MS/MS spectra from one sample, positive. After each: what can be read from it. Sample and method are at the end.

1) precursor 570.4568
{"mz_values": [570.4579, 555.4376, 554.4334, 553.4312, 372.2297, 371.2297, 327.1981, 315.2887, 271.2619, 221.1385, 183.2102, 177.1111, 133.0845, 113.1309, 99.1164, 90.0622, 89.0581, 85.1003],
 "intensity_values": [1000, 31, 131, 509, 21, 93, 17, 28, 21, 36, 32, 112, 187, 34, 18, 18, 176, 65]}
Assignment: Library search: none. No formula scored well. Low-mass fragments fit 113.1309 C8H17+, 89.0581 C4H9O2+, 85.1003 C6H13+. Often a marker: 89.0581 (polyethylene glycol unit); isomers are possible. Elutes at 6.6 min.

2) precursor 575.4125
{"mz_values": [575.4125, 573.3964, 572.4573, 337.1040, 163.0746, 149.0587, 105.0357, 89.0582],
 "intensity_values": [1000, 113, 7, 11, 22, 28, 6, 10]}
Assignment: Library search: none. Tentative formulas, best first: C31H59O9+ (74% of fragment height). Low-mass fragments fit 89.0582 C4H9O2+. Elutes at 6.4 min.

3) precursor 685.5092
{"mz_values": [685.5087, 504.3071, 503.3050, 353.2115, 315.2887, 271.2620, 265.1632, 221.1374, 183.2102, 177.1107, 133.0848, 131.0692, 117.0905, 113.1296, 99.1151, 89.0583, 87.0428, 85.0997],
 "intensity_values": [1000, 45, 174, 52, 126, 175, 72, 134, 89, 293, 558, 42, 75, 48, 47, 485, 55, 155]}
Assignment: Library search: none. No formula scored well. Low-mass fragments fit 133.0848 C6H13O3+, 117.0905 C6H13O2+, 89.0583 C4H9O2+, 87.0428 C4H7O2+, 85.0997 C6H13+. Often a marker: 133.0848 (polyethylene glycol unit), 89.0583 (polyethylene glycol unit); isomers are possible. Elutes at 6.6 min.

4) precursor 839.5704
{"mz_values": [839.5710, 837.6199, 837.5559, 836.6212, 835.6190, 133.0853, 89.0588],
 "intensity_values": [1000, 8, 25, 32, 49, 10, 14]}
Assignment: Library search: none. No formula scored well. Low-mass fragments fit 133.0853 C6H13O3+, 89.0588 C4H9O2+. Often a marker: 133.0853 (polyethylene glycol unit), 89.0588 (polyethylene glycol unit); isomers are possible. Elutes at 6.5 min.

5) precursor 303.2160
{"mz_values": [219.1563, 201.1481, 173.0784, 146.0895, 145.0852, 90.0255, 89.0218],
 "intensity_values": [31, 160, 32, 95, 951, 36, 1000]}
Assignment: [M+H]+ of C16H30O5, probably dibutyl 2-butoxybutanedioate, CCCCOC(=O)CC(OCCCC)C(=O)OCCCC. Elutes at 6.6 min.
Candidates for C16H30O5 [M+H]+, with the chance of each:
  0.72 dibutyl 2-butoxybutanedioate, CCCCOC(=O)CC(OCCCC)C(=O)OCCCC
  0.03 bis(2-methylpropyl) 2-(2-methylpropoxy)butanedioate, CC(C)COC(=O)CC(OCC(C)C)C(=O)OCC(C)C
  0.25 none of these

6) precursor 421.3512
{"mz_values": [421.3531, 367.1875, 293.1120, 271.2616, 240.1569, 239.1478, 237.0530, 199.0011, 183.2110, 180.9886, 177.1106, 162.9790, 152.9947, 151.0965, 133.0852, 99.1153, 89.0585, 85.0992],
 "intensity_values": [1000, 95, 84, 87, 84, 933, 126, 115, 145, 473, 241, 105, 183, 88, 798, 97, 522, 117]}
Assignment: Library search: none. Tentative formulas, best first: C23H49O6+ (50% of fragment height). Low-mass fragments fit 133.0852 C6H13O3+, 99.1153 C7H15+, 89.0585 C4H9O2+. Often a marker: 133.0852 (polyethylene glycol unit), 89.0585 (polyethylene glycol unit); isomers are possible. Elutes at 6.7 min.

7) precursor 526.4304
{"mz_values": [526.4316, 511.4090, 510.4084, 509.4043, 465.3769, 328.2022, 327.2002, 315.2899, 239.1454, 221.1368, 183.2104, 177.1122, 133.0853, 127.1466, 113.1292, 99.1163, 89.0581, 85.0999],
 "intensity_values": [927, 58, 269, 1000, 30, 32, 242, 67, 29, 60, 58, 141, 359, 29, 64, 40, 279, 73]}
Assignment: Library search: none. No formula scored well. Low-mass fragments fit 133.0853 C6H13O3+, 89.0581 C4H9O2+, 85.0999 C6H13+. Often a marker: 133.0853 (polyethylene glycol unit), 89.0581 (polyethylene glycol unit); isomers are possible. Elutes at 6.6 min.

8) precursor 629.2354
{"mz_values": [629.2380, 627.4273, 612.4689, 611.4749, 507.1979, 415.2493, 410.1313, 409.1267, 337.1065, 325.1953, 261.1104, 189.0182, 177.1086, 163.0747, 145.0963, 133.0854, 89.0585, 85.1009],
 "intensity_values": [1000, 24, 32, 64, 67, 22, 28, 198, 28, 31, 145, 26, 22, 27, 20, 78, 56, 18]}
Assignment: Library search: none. No formula scored well. Low-mass fragments fit 133.0854 C6H13O3+, 89.0585 C4H9O2+, 85.1009 C6H13+. Often a marker: 133.0854 (polyethylene glycol unit), 89.0585 (polyethylene glycol unit); isomers are possible. Elutes at 6.9 min.

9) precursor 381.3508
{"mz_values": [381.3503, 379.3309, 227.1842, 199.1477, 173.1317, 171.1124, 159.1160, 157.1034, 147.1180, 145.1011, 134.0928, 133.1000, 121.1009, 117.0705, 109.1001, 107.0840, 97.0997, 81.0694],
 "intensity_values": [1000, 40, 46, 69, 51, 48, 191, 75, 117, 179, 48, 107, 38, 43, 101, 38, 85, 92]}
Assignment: Best ion formula, uncertain: C28H45+. Elutes at 6.8 min.

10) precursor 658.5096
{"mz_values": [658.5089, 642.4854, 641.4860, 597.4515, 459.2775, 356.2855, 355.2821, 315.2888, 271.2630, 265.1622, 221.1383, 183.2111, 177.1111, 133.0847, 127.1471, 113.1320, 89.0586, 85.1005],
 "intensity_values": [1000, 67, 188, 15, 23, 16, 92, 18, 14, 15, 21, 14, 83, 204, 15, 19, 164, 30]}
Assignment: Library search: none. No formula scored well. Low-mass fragments fit 133.0847 C6H13O3+, 127.1471 C9H19+, 113.1320 C8H17+, 89.0586 C4H9O2+, 85.1005 C6H13+. Often a marker: 133.0847 (polyethylene glycol unit), 89.0586 (polyethylene glycol unit); isomers are possible. Elutes at 6.6 min.

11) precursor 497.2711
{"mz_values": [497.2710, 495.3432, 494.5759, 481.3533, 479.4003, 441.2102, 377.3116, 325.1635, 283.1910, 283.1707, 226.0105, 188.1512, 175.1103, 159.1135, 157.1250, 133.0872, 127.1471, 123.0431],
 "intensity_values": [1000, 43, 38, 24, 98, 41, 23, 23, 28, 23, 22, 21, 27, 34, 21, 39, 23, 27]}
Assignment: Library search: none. No formula scored well. Low-mass fragments fit 127.1471 C9H19+, 123.0431 C7H7O2+. Elutes at 6.9 min.

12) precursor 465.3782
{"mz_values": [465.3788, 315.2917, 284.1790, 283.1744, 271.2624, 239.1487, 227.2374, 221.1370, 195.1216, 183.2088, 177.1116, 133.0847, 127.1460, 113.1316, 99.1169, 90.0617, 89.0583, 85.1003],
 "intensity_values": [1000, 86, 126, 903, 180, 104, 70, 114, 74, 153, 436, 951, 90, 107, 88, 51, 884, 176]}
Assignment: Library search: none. No formula scored well. Low-mass fragments fit 133.0847 C6H13O3+, 127.1460 C9H19+, 113.1316 C8H17+, 89.0583 C4H9O2+, 85.1003 C6H13+. Often a marker: 133.0847 (polyethylene glycol unit), 89.0583 (polyethylene glycol unit); isomers are possible. Elutes at 6.7 min.

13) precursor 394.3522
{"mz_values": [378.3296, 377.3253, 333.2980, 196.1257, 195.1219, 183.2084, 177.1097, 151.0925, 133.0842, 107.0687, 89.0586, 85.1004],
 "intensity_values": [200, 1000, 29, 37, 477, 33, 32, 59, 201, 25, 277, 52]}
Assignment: Ion C21H48NO5+, likely [M+NH4]+ of C21H44O5; structure open. Elutes at 6.8 min.

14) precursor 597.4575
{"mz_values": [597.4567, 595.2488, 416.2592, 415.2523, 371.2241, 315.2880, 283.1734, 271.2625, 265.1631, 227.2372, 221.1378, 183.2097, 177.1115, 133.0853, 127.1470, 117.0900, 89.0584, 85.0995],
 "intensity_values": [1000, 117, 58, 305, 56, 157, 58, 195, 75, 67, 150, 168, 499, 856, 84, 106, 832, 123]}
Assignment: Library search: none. No formula scored well. Low-mass fragments fit 133.0853 C6H13O3+, 127.1470 C9H19+, 117.0900 C6H13O2+, 89.0584 C4H9O2+, 85.0995 C6H13+. Often a marker: 133.0853 (polyethylene glycol unit), 89.0584 (polyethylene glycol unit); isomers are possible. Elutes at 6.7 min.

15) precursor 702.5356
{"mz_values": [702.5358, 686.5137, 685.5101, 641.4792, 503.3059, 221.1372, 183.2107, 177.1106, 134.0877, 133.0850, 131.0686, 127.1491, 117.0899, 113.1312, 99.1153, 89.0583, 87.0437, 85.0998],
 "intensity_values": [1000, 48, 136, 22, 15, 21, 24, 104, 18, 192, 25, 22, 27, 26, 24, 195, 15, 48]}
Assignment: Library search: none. No formula scored well. Low-mass fragments fit 133.0850 C6H13O3+, 113.1312 C8H17+, 99.1153 C7H15+, 89.0583 C4H9O2+, 85.0998 C6H13+. Often a marker: 133.0850 (polyethylene glycol unit), 89.0583 (polyethylene glycol unit); isomers are possible. Elutes at 6.6 min.

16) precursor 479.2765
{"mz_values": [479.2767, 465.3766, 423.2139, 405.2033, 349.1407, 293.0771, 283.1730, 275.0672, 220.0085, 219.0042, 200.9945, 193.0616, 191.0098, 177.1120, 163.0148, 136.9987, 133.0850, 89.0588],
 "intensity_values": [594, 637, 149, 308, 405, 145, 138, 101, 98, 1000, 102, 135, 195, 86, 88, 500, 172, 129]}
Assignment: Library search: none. No formula scored well. Low-mass fragments fit 133.0850 C6H13O3+, 89.0588 C4H9O2+. Often a marker: 133.0850 (polyethylene glycol unit); isomers are possible. Elutes at 6.6 min.

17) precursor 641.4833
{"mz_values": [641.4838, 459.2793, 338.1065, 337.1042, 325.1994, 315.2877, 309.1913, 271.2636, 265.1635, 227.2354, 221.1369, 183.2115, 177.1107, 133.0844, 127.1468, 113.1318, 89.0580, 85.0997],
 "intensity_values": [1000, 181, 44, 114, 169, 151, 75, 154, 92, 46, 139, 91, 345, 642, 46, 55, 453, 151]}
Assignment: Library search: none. No formula scored well. Low-mass fragments fit 127.1468 C9H19+, 113.1318 C8H17+, 89.0580 C4H9O2+, 85.0997 C6H13+. Often a marker: 89.0580 (polyethylene glycol unit); isomers are possible. Elutes at 6.6 min.

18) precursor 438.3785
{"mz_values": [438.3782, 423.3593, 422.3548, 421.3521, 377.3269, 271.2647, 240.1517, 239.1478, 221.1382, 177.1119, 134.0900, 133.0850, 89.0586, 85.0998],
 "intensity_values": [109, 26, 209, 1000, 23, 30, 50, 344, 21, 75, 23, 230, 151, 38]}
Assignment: The ion is C23H52NO6+. This scan alone may not settle the call. Elutes at 6.8 min.

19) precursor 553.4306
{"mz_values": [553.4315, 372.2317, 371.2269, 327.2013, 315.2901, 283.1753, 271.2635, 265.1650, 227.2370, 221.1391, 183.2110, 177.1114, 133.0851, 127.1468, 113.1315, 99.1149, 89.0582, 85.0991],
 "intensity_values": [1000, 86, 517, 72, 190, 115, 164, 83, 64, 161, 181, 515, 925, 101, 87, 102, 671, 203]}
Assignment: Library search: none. No formula scored well. Low-mass fragments fit 133.0851 C6H13O3+, 127.1468 C9H19+, 113.1315 C8H17+, 89.0582 C4H9O2+. Often a marker: 133.0851 (polyethylene glycol unit), 89.0582 (polyethylene glycol unit); isomers are possible. Elutes at 6.7 min.

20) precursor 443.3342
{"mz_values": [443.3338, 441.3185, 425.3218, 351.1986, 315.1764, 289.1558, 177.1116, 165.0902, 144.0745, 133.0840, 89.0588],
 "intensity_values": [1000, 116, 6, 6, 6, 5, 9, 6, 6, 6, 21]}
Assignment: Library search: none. Tentative formulas, best first: C25H47O6+ (71% of fragment height). The first would be C25H46O6 as [M+H]+. Low-mass fragments fit 89.0588 C4H9O2+. Often a marker: 89.0588 (polyethylene glycol unit); isomers are possible. Elutes at 6.4 min.

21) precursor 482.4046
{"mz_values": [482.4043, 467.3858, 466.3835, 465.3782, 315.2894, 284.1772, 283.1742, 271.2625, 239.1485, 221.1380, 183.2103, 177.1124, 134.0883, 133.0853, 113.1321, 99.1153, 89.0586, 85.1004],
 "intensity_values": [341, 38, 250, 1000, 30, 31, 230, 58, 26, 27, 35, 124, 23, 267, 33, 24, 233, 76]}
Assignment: The ion is C25H56NO7+. Another ion of the same compound would help confirm this. Elutes at 6.7 min.

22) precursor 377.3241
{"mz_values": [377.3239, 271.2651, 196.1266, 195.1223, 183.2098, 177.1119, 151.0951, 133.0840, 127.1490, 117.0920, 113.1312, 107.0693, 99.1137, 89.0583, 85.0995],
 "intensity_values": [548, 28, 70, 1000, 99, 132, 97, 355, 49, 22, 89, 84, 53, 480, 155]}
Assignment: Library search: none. No formula scored well. Low-mass fragments fit 113.1312 C8H17+, 107.0693 C4H11O3+, 89.0583 C4H9O2+, 85.0995 C6H13+. Often a marker: 89.0583 (polyethylene glycol unit); isomers are possible. Elutes at 6.8 min.

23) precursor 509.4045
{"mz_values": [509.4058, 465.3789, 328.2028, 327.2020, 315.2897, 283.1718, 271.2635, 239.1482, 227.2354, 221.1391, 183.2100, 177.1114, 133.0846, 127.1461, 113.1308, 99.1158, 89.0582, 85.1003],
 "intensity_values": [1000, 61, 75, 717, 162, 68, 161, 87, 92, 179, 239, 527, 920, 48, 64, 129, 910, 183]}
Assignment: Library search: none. No formula scored well. Low-mass fragments fit 127.1461 C9H19+, 113.1308 C8H17+, 99.1158 C7H15+, 89.0582 C4H9O2+, 85.1003 C6H13+. Often a marker: 89.0582 (polyethylene glycol unit); isomers are possible. Elutes at 6.8 min.

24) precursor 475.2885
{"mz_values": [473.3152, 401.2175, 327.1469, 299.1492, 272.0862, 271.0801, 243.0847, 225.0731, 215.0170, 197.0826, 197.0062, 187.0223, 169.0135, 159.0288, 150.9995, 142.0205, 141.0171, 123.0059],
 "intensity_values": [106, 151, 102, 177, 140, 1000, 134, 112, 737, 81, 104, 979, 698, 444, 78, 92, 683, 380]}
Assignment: Ion C24H43O9+, likely [M+H]+ of C24H42O9; structure open. Likely class: Carboxylic acids and derivatives. Elutes at 6.8 min.
Candidates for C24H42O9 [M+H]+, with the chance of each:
  0.15 CCCCOC(=O)CC(C(=O)OCCCC)C(C(=O)OCCCC)C(O)C(=O)OCCCC (in silico)
  0.85 none of these

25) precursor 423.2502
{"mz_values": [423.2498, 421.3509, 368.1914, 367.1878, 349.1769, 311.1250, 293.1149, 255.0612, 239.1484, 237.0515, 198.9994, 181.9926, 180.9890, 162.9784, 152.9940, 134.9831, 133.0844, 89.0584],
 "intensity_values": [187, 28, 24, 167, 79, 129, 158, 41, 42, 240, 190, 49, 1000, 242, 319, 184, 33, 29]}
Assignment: The ion is C20H40O7P+. This scan alone may not settle the call. Elutes at 6.6 min.

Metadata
Organism or sample type: Homo sapiens
Mass spectrometer: maXis
Material: feces
Project: Danone fermentation study
Keywords: fecal, fermentation, fermented foods
